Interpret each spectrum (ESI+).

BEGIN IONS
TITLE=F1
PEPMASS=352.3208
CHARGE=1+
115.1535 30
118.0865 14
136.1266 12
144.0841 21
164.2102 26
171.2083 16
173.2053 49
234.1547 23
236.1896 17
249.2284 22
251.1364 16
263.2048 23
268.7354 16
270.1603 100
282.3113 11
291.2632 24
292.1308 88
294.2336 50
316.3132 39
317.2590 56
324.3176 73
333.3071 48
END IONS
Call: Best ion formula, uncertain: C20H43NNaO2+. Another ion of the same compound would help confirm this. Much of the strong signal is not assigned to this ion. Retention 30.4 min.

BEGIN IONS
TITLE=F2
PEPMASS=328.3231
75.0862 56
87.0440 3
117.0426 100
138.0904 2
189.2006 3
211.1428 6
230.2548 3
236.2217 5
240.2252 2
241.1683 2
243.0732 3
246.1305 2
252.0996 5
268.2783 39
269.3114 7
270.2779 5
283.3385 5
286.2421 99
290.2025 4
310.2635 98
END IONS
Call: Best ion formula, uncertain: C20H42NO2+. Much of the strong signal is not assigned to this ion. Retention 30.4 min.

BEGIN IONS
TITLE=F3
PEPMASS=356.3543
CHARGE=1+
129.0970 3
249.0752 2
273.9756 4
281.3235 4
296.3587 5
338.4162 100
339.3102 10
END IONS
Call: Ion formula C22H46NO2+; adduct and structure open. Much of the strong signal is not assigned to this ion. Retention 30.5 min.

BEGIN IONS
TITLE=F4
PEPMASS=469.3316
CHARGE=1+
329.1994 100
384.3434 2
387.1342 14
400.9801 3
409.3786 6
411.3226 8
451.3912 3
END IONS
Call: Best ion formula, uncertain: C28H46NaO4+. A better scan would help confirm this. Much of the strong signal is not assigned to this ion. Retention 30.5 min.

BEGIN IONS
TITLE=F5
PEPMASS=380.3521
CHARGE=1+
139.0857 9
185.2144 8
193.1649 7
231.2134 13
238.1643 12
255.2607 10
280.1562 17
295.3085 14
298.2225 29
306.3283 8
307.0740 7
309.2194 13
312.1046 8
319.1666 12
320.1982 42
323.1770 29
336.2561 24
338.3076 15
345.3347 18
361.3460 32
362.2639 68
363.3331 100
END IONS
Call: Best ion formula, uncertain: C22H47NNaO2+. Another ion of the same compound would help confirm this. Much of the strong signal is not assigned to this ion. Retention 30.5 min.

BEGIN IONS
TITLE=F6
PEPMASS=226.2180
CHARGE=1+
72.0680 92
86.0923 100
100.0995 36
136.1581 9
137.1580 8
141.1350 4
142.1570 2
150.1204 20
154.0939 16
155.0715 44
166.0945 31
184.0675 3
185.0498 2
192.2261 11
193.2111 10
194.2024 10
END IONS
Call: Best ion formula, uncertain: C14H28NO+. A better scan would help confirm this. Much of the strong signal is not assigned to this ion. Retention 30.6 min.

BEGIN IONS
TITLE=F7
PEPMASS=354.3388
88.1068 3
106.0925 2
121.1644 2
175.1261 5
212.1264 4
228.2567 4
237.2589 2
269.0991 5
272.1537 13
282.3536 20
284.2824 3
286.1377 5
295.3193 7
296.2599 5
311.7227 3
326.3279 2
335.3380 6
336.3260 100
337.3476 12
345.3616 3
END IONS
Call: Best ion formula, uncertain: C22H44NO2+. Retention 30.6 min.

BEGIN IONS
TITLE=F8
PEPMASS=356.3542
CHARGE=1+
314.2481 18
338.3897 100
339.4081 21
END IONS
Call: Ion formula C22H46NO2+; adduct and structure open. Much of the strong signal is not assigned to this ion. Retention 30.6 min.

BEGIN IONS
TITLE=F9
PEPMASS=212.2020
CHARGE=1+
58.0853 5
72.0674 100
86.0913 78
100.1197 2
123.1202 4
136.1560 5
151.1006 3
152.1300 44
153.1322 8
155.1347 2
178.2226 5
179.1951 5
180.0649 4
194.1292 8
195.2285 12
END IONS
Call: Best ion formula, uncertain: C13H26NO+. A better scan would help confirm this. Much of the strong signal is not assigned to this ion. Retention 30.6 min.

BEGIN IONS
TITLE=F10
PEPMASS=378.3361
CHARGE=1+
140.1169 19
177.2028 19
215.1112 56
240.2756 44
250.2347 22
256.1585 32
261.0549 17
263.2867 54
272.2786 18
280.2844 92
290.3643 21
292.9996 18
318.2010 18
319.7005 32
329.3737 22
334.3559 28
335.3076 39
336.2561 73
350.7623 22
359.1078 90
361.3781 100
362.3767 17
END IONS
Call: Best ion formula, uncertain: C22H45NNaO2+. Another ion of the same compound would help confirm this. Much of the strong signal is not assigned to this ion. Retention 30.7 min.

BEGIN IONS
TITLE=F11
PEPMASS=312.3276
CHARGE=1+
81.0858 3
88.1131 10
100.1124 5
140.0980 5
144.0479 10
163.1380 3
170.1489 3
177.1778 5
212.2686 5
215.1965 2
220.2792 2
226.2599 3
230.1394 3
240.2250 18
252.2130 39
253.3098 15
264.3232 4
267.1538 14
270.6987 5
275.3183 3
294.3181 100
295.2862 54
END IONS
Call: Likely formula C20H41NO ([M+H]+, ion C20H42NO+). Retention 30.7 min.

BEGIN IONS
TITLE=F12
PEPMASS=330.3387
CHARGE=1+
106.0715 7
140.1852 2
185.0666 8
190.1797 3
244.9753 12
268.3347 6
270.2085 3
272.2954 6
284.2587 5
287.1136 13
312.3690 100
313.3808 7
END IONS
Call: Best ion formula, uncertain: C20H44NO2+. Much of the strong signal is not assigned to this ion. Retention 30.7 min.

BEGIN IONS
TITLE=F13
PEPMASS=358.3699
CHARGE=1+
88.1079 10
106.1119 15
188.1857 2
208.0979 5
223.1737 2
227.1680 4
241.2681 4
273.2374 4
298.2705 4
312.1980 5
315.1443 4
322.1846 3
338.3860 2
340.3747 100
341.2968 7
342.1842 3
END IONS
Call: Best ion formula, uncertain: C22H48NO2+. Retention 30.7 min.

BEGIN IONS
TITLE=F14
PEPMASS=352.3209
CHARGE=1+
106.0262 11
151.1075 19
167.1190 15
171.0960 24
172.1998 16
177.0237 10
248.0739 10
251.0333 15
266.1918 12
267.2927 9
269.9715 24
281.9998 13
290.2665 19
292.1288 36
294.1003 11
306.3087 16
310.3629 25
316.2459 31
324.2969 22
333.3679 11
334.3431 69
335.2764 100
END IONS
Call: Best ion formula, uncertain: C20H43NNaO2+. Another ion of the same compound would help confirm this. Much of the strong signal is not assigned to this ion. Retention 30.7 min.

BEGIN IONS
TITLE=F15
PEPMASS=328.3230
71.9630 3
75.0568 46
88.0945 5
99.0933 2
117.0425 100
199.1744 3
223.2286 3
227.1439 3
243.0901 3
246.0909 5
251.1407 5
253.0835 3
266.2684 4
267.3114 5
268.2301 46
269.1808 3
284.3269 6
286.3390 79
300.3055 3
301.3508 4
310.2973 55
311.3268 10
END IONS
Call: Best ion formula, uncertain: C20H42NO2+. Much of the strong signal is not assigned to this ion. Retention 30.7 min.

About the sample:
Source: Homo sapiens
MS platform: LTQ Orbitrap Velos
Time: 48 h
Strain: HEK293T
Material: cells
Treatment: viral protein orf8 plasmid
Study: A global lipid map reveals host dependency factors conserved across SARS-CoV-2 variants
